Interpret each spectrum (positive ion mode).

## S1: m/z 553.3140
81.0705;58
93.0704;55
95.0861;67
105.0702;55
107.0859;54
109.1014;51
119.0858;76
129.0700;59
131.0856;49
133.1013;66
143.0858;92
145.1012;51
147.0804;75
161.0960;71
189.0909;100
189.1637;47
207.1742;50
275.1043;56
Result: Small ions: 143.0858 C11H11+, 131.0856 C10H11+, 129.0700 C10H9+, 119.0858 C9H11+, 109.1014 C8H13+, 107.0859 C8H11+, 105.0702 C8H9+, 95.0861 C7H11+, 93.0704 C7H9+, 81.0705 C6H9+. Tentative formulas, best first: C31H46NaO7+ (score 0.10, explains 96%). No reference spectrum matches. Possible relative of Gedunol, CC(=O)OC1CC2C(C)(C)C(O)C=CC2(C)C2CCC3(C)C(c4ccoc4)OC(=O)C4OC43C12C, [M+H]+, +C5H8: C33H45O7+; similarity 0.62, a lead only. tR 7.5 min.

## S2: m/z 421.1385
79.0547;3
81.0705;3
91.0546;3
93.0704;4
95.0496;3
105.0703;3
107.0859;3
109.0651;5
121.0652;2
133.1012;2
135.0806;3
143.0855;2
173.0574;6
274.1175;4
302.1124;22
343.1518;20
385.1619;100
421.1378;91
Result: Ion C20H27ClNaO6+, likely [M+Na]+ of C20H27ClO6; structure open. tR 7.6 min.
Peak formulas, by exact mass: 421.1378 C20H27ClNaO6+ (precursor); 385.1619 C20H26NaO6+ (loss of HCl); 343.1518 C18H24NaO5+ (loss of C2H3ClO); 302.1124 C15H19NaO5+•; 173.0574 C9H10NaO2+; 109.0651 C7H9O+
Ranked candidates for C20H27ClO6 [M+Na]+: 0.20 CC(C)C1(O)C(Cl)C2OC23C2(C)CCC4=C(COC4=O)C2CCC3(O)C1O; 0.17 CC(C)C1C(Cl)C2OC23C2(C)CC(O)C4C(=O)OCC4C2CC2OC23C1O; 0.10 CC(C)C1C(Cl)C2OC23C2(C)CC(O)C4=C(COC4=O)C2CCC3(O)C1O; 0.06 C=C1CCC(O)C2(C)C=CC(=O)C(C)C2C(O)C2(O)C(C)C(=O)OC2C1Cl; 0.47 something else

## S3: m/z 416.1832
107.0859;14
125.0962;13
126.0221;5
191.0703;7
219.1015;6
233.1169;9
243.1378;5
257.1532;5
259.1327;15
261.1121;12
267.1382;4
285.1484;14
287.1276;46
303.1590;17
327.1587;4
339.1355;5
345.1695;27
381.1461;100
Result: Tentative composition C20H31ClNO6+. This ion alone may not settle the call. tR 7.6 min.
Peak formulas, by exact mass: 381.1461 C20H26ClO5+ (loss of H2O + NH3); 345.1695 C17H28ClNO4+•; 339.1355 C18H24ClO4+ (loss of C2H7NO2); 303.1590 C18H23O4+; 287.1276 C17H19O4+; 285.1484 C18H21O3+; 257.1532 C17H21O2+; 233.1169 C14H17O3+; 219.1015 C13H15O3+; 191.0703 C11H11O3+; 125.0962 C8H13O+; 107.0859 C8H11+

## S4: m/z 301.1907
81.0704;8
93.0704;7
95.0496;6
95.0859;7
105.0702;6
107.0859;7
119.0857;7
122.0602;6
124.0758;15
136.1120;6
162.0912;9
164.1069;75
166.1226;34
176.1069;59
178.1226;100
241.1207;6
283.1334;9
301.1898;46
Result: Tentative formulas, best first: C18H25N2O2+ (score 0.64, explains 90%). If right, neutral C18H24N2O2, [M+H]+. Assuming C18H25N2O2+: main product ions: 178.1226 C11H16NO+, 176.1069 C11H14NO+, 166.1226 C10H16NO+, 164.1069 C10H14NO+, 162.0912 C10H12NO+, 136.1120 C9H14N+, 124.0758 C7H10NO+, 122.0602 C7H8NO+, 119.0857 C9H11+, 107.0859 C8H11+, 105.0702 C8H9+, 95.0859 C7H11+, 95.0496 C6H7O+, 93.0704 C7H9+, 81.0704 C6H9+. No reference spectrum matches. tR 7.7 min.

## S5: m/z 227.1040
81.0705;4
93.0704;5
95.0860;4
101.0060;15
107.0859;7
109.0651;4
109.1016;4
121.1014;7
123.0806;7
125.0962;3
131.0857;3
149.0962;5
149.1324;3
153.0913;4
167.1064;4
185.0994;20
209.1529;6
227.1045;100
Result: Ion formula C13H16NaO2+; adduct and structure open. This ion alone may not settle the call. tR 7.8 min.
Peak formulas, by exact mass: 227.1045 C13H16NaO2+ (precursor); 167.1064 C10H15O2+ (loss of C3HNa); 153.0913 C9H13O2+ (loss of C4H3Na); 149.0962 C10H13O+ (loss of C3H3NaO); 131.0857 C10H11+ (loss of C3H5NaO2); 125.0962 C8H13O+; 123.0806 C8H11O+; 109.1016 C8H13+; 109.0651 C7H9O+; 107.0859 C8H11+; 95.0860 C7H11+; 93.0704 C7H9+; 81.0705 C6H9+

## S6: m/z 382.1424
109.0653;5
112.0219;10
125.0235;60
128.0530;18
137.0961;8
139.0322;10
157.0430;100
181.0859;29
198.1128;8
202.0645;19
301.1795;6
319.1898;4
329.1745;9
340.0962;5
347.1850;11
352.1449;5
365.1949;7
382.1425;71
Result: Tentatively CCCC(NC(=O)C1(C)CSC(C(C)=NO)=N1)c1cc(OC)cc(=O)o1 or a related isomer (C17H23N3O5S, [M+H]+). tR 7.8 min.
Peak formulas, by exact mass: 382.1425 C17H24N3O5S+ (precursor); 340.0962 C14H18N3O5S+ (loss of C3H6); 198.1128 C10H16NO3+; 181.0859 C10H13O3+; 157.0430 C6H9N2OS+; 139.0322 C6H7N2S+; 137.0961 C9H13O+; 128.0530 C6H10NS+; 125.0235 C6H5O3+; 112.0219 C5H6NS+; 109.0653 C7H9O+
Ranked candidates for C17H23N3O5S [M+H]+: 0.37 CCCC(NC(=O)C1(C)CSC(C(C)=NO)=N1)c1cc(OC)cc(=O)o1; 0.03 CCCC(NC(=O)C1CSC(C(C)=NOC)=N1)c1cc(OC)cc(=O)o1; 0.60 something else

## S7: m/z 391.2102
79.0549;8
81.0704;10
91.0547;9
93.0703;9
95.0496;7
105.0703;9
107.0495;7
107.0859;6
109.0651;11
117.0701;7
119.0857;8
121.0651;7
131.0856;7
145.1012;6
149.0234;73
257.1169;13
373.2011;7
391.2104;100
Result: Ion formula C22H31O6+; adduct and structure open. A better scan would help confirm this. tR 7.9 min.
Peak formulas, by exact mass: 391.2104 C22H31O6+ (precursor); 373.2011 C22H29O5+ (loss of H2O); 257.1169 C16H17O3+; 149.0234 C8H5O3+; 131.0856 C10H11+; 121.0651 C8H9O+; 119.0857 C9H11+; 117.0701 C9H9+; 109.0651 C7H9O+; 107.0859 C8H11+; 107.0495 C7H7O+; 105.0703 C8H9+; 95.0496 C6H7O+; 93.0703 C7H9+; 91.0547 C7H7+; 81.0704 C6H9+; 79.0549 C6H7+

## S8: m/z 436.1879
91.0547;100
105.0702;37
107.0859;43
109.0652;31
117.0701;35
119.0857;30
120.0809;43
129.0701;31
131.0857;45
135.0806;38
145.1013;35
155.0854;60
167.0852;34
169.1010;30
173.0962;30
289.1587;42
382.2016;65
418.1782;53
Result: Mass differences fit H2O to 418.1782. Small ions: 169.1010 C13H13+, 155.0854 C12H11+, 135.0806 C9H11O+, 131.0857 C10H11+, 129.0701 C10H9+, 120.0809 C8H10N+, 119.0857 C9H11+, 117.0701 C9H9+, 109.0652 C7H9O+, 107.0859 C8H11+, 105.0702 C8H9+, 91.0547 C7H7+. Tentative formulas, best first: C23H31ClNO5+ (score 0.14, explains 100%). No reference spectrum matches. tR 8.0 min.

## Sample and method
Source given for the study: environmental samples
Instrument: Q Exactive
Run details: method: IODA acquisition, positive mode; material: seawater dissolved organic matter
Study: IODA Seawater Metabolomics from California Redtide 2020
